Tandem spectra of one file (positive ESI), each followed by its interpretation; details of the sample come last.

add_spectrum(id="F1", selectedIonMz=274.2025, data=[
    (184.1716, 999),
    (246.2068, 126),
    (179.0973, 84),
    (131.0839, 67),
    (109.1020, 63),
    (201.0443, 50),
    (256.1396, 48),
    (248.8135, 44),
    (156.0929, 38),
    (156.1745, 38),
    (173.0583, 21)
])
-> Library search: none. No formula scored well. Losses from the precursor: CO to 246.2068. Small ions: 109.1020 C8H13+. RT = 3.5 min

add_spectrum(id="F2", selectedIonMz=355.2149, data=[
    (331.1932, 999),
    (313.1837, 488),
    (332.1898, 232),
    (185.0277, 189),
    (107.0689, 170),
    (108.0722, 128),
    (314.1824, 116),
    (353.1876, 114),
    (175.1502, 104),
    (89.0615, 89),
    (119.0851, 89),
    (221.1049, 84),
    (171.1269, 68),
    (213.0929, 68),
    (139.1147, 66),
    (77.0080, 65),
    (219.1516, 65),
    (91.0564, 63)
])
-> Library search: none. No formula scored well. Losses from the precursor: C6H12O6 to 175.1502. Small ions: 119.0851 C9H11+. RT = 3.6 min

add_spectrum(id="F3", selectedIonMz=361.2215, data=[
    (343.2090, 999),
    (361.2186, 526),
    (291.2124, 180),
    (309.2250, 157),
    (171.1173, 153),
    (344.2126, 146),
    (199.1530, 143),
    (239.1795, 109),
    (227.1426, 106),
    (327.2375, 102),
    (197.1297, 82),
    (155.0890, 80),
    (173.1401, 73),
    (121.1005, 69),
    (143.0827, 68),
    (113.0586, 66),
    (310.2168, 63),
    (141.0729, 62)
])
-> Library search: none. No formula scored well. Small ions: 171.1173 C13H15+. RT = 3.7 min

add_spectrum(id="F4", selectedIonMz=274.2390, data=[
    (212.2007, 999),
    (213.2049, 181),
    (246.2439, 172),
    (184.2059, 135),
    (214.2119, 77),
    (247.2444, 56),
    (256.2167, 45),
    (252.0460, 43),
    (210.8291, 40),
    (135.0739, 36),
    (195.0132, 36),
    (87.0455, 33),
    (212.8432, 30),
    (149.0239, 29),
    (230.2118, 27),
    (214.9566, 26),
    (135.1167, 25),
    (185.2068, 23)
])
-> C15H32NO3+; most likely C15H31NO3 as [M+H]+. No structure assigned. This scan alone may not settle the call. (p = 0.91). RT = 3.7 min.
Peak assignments: 184.2059 C12H26N+; 212.2007 C13H26NO+; 246.2439 C14H32NO2+

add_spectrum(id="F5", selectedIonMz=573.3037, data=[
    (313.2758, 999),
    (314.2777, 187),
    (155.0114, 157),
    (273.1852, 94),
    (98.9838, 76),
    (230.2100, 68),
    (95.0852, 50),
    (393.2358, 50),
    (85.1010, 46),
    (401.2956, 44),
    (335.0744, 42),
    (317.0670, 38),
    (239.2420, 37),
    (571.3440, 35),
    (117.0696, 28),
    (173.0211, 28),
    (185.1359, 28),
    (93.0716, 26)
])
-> Probably LPI 16:0, C25H49O12P, as [M+H]+. (p = 0.85). RT = 3.7 min.
Peak assignments: 85.1010 C6H13+; 95.0852 C7H11+; 98.9838 H4O4P+; 155.0114 C3H8O5P+; 273.1852 C18H25O2+; 313.2758 C19H37O3+; 335.0744 C9H20O11P+

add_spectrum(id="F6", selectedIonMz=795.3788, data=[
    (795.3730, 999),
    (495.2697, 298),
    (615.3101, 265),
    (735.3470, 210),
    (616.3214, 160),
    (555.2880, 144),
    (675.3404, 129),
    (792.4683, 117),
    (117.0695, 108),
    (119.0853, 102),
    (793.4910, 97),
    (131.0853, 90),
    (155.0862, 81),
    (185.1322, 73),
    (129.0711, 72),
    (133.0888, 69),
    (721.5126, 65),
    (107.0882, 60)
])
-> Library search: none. No formula scored well. Small ions: 155.0862 C12H11+, 131.0853 C10H11+, 129.0711 C10H9+, 119.0853 C9H11+, 117.0695 C9H9+. RT = 4.2 min

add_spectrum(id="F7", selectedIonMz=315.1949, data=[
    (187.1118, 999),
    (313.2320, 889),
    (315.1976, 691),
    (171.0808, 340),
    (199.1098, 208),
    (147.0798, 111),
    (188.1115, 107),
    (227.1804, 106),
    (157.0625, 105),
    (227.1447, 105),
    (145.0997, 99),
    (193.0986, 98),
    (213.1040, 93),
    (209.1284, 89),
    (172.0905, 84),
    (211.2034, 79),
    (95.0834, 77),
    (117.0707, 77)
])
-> [M+H]+ of C20H26O3; best candidate, uncertain: CC(C)c1ccc2c(c1)C(=O)CC1C(C)(C(=O)O)CCCC21C. (p = 0.52). RT = 4.2 min.
Peak assignments: 117.0707 C9H9+; 147.0798 C10H11O+; 171.0808 C12H11O+; 187.1118 C13H15O+; 227.1447 C16H19O+; 227.1804 C17H23+; 315.1976 C20H27O3+ precursor
Candidates for C20H26O3 [M+H]+, with the chance of each: CC(C)c1ccc2c(c1)C(=O)CC1C(C)(C(=O)O)CCCC21C 0.52; other 0.48

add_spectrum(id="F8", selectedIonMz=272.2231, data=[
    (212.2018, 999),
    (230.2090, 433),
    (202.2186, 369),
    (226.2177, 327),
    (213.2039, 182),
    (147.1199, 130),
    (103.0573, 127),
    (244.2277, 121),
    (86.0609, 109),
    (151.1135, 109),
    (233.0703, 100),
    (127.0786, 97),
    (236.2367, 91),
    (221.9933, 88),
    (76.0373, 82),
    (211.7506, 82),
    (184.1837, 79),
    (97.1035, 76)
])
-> C15H30NO3+; most likely C15H29NO3 as [M+H]+. No structure assigned. (p = 0.72). RT = 4.3 min.
Peak assignments: 86.0609 C4H8NO+; 212.2018 C13H26NO+; 226.2177 C14H28NO+; 244.2277 C14H30NO2+

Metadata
Organism: Homo sapiens
Mass spectrometer: maXis
Extract: 90% ethanol
Material: feces (swab extract)
Method: RP C18 LC-MS/MS positive, maXis qTOF
Study: AMG 500 antibiotics 09222016
Tags: Fecal, American Gut, antibiotic
